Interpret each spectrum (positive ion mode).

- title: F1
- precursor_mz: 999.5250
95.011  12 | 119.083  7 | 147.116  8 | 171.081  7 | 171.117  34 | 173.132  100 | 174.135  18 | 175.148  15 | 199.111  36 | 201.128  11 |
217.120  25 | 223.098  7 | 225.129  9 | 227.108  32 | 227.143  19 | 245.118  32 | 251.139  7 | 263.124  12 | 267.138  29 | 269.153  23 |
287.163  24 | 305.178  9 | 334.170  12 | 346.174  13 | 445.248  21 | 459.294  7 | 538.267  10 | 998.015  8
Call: Low-mass fragments fit 173.132 C13H17+. Observed at 5.3 min.

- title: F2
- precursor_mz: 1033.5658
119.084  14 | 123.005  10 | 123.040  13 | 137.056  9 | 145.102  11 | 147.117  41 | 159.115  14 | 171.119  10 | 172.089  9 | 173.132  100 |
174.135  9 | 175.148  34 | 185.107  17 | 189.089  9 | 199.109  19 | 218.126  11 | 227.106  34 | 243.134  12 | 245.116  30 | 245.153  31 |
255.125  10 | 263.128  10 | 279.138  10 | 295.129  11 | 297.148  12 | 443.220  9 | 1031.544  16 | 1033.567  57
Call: Low-mass fragments fit 173.132 C13H17+, 119.084 C9H11+. Observed at 5.5 min.

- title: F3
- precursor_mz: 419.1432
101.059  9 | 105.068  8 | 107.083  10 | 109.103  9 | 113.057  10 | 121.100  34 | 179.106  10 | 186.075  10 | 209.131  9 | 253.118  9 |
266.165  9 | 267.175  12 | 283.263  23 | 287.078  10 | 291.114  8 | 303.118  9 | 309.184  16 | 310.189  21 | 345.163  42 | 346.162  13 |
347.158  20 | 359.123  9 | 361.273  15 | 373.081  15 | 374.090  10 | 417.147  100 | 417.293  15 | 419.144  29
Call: Low-mass fragments fit 101.059 C5H9O2+. Observed at 5.5 min.

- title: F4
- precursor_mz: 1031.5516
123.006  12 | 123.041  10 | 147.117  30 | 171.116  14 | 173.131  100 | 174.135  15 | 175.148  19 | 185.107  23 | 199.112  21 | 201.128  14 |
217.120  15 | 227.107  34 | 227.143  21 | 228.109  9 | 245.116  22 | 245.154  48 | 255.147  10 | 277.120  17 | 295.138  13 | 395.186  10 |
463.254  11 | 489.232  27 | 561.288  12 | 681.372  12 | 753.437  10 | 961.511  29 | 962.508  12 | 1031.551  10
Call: Low-mass fragments fit 171.116 C13H15+. Observed at 5.5 min.

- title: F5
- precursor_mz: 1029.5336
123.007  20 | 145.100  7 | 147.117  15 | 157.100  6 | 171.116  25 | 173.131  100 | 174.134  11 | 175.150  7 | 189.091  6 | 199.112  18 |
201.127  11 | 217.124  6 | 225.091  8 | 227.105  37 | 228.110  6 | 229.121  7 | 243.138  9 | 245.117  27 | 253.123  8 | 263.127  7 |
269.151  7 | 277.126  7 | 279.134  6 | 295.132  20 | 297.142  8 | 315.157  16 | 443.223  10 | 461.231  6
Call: Low-mass fragments fit 171.116 C13H15+, 157.100 C12H13+, 147.117 C11H15+. Observed at 5.6 min.

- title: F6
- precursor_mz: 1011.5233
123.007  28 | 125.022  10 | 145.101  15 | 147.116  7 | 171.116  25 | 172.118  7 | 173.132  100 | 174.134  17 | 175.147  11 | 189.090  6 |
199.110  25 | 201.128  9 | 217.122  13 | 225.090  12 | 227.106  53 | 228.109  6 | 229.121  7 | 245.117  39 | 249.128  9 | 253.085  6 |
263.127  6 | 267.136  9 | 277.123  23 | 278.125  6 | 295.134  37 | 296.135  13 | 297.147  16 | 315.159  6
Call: Low-mass fragments fit 173.132 C13H17+, 171.116 C13H15+, 147.116 C11H15+, 125.022 C6H5O3+. Observed at 5.6 min.

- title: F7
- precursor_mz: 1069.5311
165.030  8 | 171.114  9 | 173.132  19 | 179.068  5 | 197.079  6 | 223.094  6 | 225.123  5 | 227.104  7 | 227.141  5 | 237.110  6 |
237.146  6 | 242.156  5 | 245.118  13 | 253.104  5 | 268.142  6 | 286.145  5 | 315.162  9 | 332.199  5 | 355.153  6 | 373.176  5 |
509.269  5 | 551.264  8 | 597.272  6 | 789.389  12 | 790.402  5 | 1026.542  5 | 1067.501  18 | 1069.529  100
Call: Low-mass fragments fit 173.132 C13H17+. Observed at 5.6 min.

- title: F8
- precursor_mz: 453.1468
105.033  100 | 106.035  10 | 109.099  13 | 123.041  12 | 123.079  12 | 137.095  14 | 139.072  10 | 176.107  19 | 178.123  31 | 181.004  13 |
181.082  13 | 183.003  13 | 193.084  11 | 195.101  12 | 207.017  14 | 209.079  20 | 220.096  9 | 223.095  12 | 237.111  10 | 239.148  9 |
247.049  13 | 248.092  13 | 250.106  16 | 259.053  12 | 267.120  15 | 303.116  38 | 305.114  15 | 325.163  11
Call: Unknown. Observed at 5.9 min.

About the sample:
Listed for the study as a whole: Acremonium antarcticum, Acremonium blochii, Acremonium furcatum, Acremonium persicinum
Instrument: impact HD
Preparation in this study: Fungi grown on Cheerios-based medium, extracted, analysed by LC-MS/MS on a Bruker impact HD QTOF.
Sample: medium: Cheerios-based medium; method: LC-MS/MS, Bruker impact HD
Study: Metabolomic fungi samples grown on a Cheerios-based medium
Keywords: Metabolomic, fungi, Microbes, Cheerios
